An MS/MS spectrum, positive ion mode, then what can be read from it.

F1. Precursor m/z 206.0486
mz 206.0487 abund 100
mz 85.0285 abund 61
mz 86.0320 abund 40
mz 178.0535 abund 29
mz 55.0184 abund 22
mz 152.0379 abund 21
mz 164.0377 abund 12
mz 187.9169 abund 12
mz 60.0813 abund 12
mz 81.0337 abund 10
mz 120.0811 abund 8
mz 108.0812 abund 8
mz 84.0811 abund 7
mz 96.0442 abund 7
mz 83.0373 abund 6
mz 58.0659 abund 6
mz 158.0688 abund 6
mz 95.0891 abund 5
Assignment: C7H12NO4S+; most likely C7H11NO4S as [M+H]+. No structure assigned. This scan alone may not settle the call. Estimated probability 0.78. Eluted at 28 s.
Candidates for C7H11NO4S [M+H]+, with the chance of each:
10% COC(=O)C1CSCC(C(=O)O)N1 (in silico)
3% 2-methoxycarbonyl-1,3-thiazinane-4-carboxylic acid, COC(=O)C1NC(C(=O)O)CCS1
87% other
Peaks:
206.0487 C7H12NO4S+ (precursor)
178.0535 C6H12NO3S+ (CO lost)
164.0377 C5H10NO3S+ (C2H2O lost)
152.0379 C4H10NO3S+ (C3H2O lost)
108.0812 C7H10N+ (H2O4S lost)
96.0442 C5H6NO+
85.0285 C4H5O2+
84.0811 C5H10N+
81.0337 C5H5O+
60.0813 C3H10N+
58.0659 C3H8N+
55.0184 C3H3O+

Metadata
Organism or sample type: Mus musculus
MS platform: Q Exactive
Preparation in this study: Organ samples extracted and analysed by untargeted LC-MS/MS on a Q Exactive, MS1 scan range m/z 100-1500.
Sex: female
Project: ABX 3D Mouse Plates 22-28
Keywords: 3DMouse
